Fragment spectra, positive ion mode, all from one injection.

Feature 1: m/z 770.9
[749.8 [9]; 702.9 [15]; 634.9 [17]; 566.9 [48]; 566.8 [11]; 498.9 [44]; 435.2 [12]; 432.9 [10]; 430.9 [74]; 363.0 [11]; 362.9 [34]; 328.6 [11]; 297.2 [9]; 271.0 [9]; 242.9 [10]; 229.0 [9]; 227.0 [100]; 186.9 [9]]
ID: Reads as salt cluster ion (C11H7O18F6Na10+). A better scan would help confirm this. Estimated probability 0.82. Elutes at 625 s.

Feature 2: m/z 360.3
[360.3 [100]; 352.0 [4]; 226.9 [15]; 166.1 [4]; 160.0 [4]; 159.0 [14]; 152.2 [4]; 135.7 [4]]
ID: Ion formula probably C22H43NNaO+. Another ion of the same compound would help confirm this. Elutes at 628 s.

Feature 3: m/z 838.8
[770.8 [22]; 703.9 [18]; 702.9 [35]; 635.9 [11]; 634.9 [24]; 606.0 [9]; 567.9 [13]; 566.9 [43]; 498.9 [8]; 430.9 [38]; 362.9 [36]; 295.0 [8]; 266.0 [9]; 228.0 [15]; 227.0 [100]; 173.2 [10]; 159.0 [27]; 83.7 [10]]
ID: Reads as salt cluster ion (C12H8O20F6Na11+). A better scan would help confirm this. Estimated probability 0.64. Elutes at 637 s.

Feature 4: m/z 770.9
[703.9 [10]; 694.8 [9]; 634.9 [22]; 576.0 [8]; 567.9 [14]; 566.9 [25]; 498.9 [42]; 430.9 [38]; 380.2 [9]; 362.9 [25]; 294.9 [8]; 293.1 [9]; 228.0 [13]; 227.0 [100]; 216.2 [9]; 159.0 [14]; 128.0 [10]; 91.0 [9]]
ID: Reads as salt cluster ion (C11H7O18F6Na10+). A better scan would help confirm this. Estimated probability 0.80. Elutes at 656 s.

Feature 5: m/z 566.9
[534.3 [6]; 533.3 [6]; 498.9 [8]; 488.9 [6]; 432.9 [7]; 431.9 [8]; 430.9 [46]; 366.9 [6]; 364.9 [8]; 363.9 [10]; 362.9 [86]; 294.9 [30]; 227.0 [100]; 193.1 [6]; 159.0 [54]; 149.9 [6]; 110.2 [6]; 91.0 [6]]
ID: Likely inorganic or metal-containing ion. A better scan would help confirm this. Estimated probability 0.60. Elutes at 659 s.

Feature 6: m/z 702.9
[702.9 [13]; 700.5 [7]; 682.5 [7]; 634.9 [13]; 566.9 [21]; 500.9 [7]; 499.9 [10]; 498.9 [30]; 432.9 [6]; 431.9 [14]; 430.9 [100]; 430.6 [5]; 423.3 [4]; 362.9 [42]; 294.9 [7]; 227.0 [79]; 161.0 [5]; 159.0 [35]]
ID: Reads as salt cluster ion (C10H6O16F6Na9+). A better scan would help confirm this. Estimated probability 0.71. Elutes at 666 s.

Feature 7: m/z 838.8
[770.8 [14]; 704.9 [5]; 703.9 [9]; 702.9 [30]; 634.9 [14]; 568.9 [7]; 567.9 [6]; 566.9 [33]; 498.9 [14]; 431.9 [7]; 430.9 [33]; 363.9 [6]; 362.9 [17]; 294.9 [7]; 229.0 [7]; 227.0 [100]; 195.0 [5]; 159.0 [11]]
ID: Reads as salt cluster ion (C12H8O20F6Na11+). A better scan would help confirm this. Estimated probability 0.65. Elutes at 670 s.

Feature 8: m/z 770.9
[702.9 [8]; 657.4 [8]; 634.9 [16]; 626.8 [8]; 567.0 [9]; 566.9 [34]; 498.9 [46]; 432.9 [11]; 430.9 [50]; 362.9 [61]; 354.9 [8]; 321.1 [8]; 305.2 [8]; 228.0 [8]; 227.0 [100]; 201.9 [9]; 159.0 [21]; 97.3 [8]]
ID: Reads as salt cluster ion (C11H7O18F6Na10+). A better scan would help confirm this. Estimated probability 0.88. Elutes at 687 s.

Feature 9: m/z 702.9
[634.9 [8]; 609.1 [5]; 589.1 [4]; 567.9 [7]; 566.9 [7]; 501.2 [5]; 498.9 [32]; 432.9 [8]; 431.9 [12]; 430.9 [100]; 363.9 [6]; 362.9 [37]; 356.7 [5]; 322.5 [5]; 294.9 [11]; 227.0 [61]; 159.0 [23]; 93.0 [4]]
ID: Reads as salt cluster ion (C10H6O16F6Na9+). A better scan would help confirm this. Estimated probability 0.86. Elutes at 697 s.

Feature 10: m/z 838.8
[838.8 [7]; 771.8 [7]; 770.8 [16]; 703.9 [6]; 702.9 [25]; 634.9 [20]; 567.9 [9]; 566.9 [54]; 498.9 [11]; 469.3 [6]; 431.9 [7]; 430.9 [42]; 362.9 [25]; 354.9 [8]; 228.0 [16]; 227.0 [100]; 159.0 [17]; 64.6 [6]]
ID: Reads as salt cluster ion (C12H8O20F6Na11+). A better scan would help confirm this. Estimated probability 0.64. Elutes at 701 s.

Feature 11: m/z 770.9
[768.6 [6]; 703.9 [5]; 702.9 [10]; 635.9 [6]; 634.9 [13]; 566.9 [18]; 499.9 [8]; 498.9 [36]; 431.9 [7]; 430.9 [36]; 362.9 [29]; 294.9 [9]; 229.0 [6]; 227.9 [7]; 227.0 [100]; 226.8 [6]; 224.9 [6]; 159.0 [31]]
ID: Reads as salt cluster ion (C11H7O18F6Na10+). A better scan would help confirm this. Estimated probability 0.88. Elutes at 719 s.

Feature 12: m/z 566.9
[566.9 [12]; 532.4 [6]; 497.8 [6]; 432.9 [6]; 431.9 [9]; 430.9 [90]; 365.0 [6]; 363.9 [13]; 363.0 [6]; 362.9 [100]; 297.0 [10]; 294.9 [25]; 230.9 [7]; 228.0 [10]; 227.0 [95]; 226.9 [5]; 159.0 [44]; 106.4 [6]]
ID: Likely inorganic or metal-containing ion. A better scan would help confirm this. Estimated probability 0.63. Elutes at 723 s.

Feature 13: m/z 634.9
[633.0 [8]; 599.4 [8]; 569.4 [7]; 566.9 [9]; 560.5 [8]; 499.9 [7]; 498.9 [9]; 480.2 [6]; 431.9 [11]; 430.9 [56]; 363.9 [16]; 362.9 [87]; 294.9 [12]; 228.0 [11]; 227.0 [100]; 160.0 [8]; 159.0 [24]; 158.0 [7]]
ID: Likely inorganic or metal-containing ion. A better scan would help confirm this. Estimated probability 0.73. Elutes at 724 s.

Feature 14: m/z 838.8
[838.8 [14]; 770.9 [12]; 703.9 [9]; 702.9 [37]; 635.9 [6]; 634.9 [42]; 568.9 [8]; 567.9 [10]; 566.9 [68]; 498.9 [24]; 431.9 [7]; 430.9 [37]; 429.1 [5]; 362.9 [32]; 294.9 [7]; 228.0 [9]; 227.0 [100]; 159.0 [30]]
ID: Reads as salt cluster ion (C12H8O20F6Na11+). A better scan would help confirm this. Estimated probability 0.56. Elutes at 734 s.

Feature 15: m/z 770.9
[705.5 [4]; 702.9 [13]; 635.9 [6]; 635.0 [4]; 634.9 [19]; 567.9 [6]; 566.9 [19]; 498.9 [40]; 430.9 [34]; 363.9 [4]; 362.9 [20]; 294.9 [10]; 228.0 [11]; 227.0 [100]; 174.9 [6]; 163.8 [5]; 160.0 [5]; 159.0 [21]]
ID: Reads as salt cluster ion (C11H7O18F6Na10+). A better scan would help confirm this. Estimated probability 0.85. Elutes at 750 s.

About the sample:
Instrument: maXis
Study design: A reference library of FDA-approved and NIH clinical collection drugs dissolved in DMSO was analysed by LC-MS/MS to build spectral library entries. Each run holds pooled compounds from plate wells, so there is no biological comparison.
Preparation in this study: Compounds in DMSO at 10 mM, pooled from plate wells, analysed by LC-MS/MS on a maXis qTOF.
This injection: source collection: NIH clinical collection plate; extract: DMSO; material: pooled drug library compounds in DMSO; run type: standard
Dataset: FDA(Selleckchemicals) NIHcollectionIandII
